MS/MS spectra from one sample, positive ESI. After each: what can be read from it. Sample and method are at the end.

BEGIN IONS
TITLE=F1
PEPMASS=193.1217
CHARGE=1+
89.0594 100
45.0334 71 C2H5O+
133.0855 27
46.0650 25
59.0490 13 C3H7O+
107.0699 7
73.0282 6 C3H5O2+
172.9769 6
151.0961 5
135.1165 5 C10H15+ (C2H2O2 lost)
177.1268 5
57.0697 4 C4H9+
138.0658 4
149.9609 3
END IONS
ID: Likely formula C12H16O2 ([M+H]+, ion C12H17O2+). Retention time: 1769 s.

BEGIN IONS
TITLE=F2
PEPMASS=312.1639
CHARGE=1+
73.0282 100 C3H5O2+
89.0594 43 C4H9O2+
239.1483 37 C10H23O6+ (C2H3NO2 lost)
133.0855 34
248.9001 19
91.0540 10 C7H7+
90.0547 9
177.1115 7 C8H17O4+
69.0697 7 C5H9+
59.0490 7 C3H7O+
266.9102 6
101.0594 5 C5H9O2+
109.1009 5 C8H13+
98.9839 5
END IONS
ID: Likely formula C12H22O8 ([M+NH4]+, ion C12H26NO8+). Retention time: 1770 s.
Ranked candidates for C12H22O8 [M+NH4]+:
O=COCCOCCOCCOCCOCCOC=O (in silico), p=14%
O=C(O)CCOCCOCCOCCOCCC(=O)O, p=7%
not listed, p=79%

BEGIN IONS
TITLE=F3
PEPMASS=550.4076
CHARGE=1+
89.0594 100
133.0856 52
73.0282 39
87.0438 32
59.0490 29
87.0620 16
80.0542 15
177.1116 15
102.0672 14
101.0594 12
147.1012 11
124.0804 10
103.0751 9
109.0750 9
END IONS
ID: Fragments with one fitting formula: 147.1012 C7H15O3+, 103.0751 C5H11O2+, 101.0594 C5H9O2+, 89.0594 C4H9O2+, 87.0438 C4H7O2+, 73.0282 C3H5O2+, 59.0490 C3H7O+. Often a marker: 89.0594 (polyethylene glycol unit); isomers are possible. Retention time: 1770 s.

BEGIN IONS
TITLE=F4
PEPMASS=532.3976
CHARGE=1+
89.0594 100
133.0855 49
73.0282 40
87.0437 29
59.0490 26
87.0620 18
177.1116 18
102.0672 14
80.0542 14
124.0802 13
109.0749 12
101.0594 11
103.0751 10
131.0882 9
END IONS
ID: Fragments with one fitting formula: 103.0751 C5H11O2+, 101.0594 C5H9O2+, 89.0594 C4H9O2+, 87.0437 C4H7O2+, 73.0282 C3H5O2+, 59.0490 C3H7O+. Often a marker: 89.0594 (polyethylene glycol unit); isomers are possible. Retention time: 1770 s.

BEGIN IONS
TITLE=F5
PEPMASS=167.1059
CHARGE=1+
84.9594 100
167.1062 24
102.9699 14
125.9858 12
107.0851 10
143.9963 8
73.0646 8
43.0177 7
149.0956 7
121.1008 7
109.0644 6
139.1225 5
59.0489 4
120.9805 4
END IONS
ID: Likely formula C10H14O2 ([M+H]+, ion C10H15O2+). Much of the strong signal is not assigned to this ion. Retention time: 1771 s.

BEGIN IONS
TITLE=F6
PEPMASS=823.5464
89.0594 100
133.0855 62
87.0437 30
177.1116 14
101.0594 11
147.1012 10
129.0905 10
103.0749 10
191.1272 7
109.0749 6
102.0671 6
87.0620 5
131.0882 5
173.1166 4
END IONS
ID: Fragments with one fitting formula: 147.1012 C7H15O3+, 129.0905 C7H13O2+, 103.0749 C5H11O2+, 101.0594 C5H9O2+, 89.0594 C4H9O2+, 87.0437 C4H7O2+. Often a marker: 89.0594 (polyethylene glycol unit); isomers are possible. Retention time: 1771 s.

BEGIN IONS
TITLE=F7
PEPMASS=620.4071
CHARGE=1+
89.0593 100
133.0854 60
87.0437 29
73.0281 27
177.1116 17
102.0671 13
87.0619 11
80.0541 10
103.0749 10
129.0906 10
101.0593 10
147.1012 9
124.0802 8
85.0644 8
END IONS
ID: Fragments with one fitting formula: 147.1012 C7H15O3+, 129.0906 C7H13O2+, 103.0749 C5H11O2+, 101.0593 C5H9O2+, 89.0593 C4H9O2+, 87.0437 C4H7O2+, 85.0644 C5H9O+, 73.0281 C3H5O2+. Often a marker: 89.0593 (polyethylene glycol unit); isomers are possible. Retention time: 1771 s.

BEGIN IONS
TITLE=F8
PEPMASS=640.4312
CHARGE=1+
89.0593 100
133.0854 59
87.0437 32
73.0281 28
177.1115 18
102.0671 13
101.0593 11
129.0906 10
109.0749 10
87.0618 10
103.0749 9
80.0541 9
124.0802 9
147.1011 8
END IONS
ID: Formula candidates: C35H63NO7P+ 0.58. If right, neutral C35H62NO7P, [M+H]+. If C35H63NO7P+: assigned ions: 147.1011 C7H15O3+, 129.0906 C7H13O2+, 103.0749 C5H11O2+, 101.0593 C5H9O2+, 87.0437 C4H7O2+, 73.0281 C3H5O2+. Retention time: 1772 s.

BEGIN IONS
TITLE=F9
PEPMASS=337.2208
89.0594 100 C4H9O2+
87.0437 71 C4H7O2+
151.0960 53 C6H15O4+
57.0697 31 C4H9+
59.0489 30 C3H7O+
133.0854 30
71.0853 25 C5H11+
85.1009 20 C6H13+
101.0593 10 C5H9O2+
171.1373 7 C10H19O2+
90.0627 7
152.0994 6
107.0697 6 C4H11O3+
319.2829 4
END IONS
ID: Likely formula C16H32O7 ([M+H]+, ion C16H33O7+). Retention time: 1773 s.

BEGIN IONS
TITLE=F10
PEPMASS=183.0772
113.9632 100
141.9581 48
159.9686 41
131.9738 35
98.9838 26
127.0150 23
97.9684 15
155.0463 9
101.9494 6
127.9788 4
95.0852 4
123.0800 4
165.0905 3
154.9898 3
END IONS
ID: Ion formula probably C6H16O4P+. Much of the strong signal is not assigned to this ion. Retention time: 1773 s.

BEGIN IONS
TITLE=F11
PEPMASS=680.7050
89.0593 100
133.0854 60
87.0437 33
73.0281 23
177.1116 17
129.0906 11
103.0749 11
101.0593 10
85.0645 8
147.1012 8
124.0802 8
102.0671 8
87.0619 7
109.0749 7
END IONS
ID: Fragments with one fitting formula: 147.1012 C7H15O3+, 129.0906 C7H13O2+, 103.0749 C5H11O2+, 101.0593 C5H9O2+, 89.0593 C4H9O2+, 87.0437 C4H7O2+, 85.0645 C5H9O+, 73.0281 C3H5O2+. Often a marker: 89.0593 (polyethylene glycol unit); isomers are possible. Retention time: 1773 s.

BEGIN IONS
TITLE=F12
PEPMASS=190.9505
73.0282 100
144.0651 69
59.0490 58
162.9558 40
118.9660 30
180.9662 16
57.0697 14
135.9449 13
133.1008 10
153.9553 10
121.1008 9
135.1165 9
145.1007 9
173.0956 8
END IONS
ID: Losses from the precursor: CO to 162.9558. Retention time: 1774 s.

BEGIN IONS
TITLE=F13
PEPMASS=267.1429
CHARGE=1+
73.0281 100 C3H5O2+
89.0593 37 C4H9O2+
98.9838 23
195.1221 20 C8H19O5+ (C3H4O2 lost)
133.0855 19
69.0697 14 C5H9+
81.0696 8 C6H9+
95.0852 8 C7H11+
57.0697 8 C4H9+
233.1530 8
59.0489 8 C3H7O+
109.1006 7 C8H13+
71.0489 7 C4H7O+
97.1008 7 C7H13+
END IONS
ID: Likely formula C11H22O7 ([M+H]+, ion C11H23O7+). Retention time: 1774 s.

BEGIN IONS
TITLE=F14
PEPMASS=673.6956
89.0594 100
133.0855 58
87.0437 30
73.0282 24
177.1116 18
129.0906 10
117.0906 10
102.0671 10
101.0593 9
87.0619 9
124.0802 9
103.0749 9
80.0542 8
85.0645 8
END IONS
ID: Fragments with one fitting formula: 129.0906 C7H13O2+, 117.0906 C6H13O2+, 103.0749 C5H11O2+, 101.0593 C5H9O2+, 89.0594 C4H9O2+, 87.0437 C4H7O2+, 85.0645 C5H9O+, 73.0282 C3H5O2+. Often a marker: 89.0594 (polyethylene glycol unit); isomers are possible. Retention time: 1774 s.

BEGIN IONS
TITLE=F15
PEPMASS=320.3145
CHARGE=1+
89.0594 100
57.0697 45 C4H9+
71.0853 35 C5H11+
85.1009 21 C6H13+
151.0960 20
133.0855 15
171.1374 12 C10H19O2+
59.0490 11 C3H7O+
90.0627 9
107.0699 7 C4H11O3+
101.0593 4 C5H9O2+
72.0887 4
58.0731 4
152.0994 3
END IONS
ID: Ion formula probably C18H42NO3+. Retention time: 1774 s.
Ranked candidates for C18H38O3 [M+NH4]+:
2-(2-tetradecoxyethoxy)ethanol, CCCCCCCCCCCCCCOCCOCCO, p=23%
not listed, p=77%

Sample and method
Sample origin: Archangium primigenium
MS platform: Orbitrap Fusion
Method: Orbitrap Fusion
Project: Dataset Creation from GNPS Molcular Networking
Tags: Archangium
MassIVE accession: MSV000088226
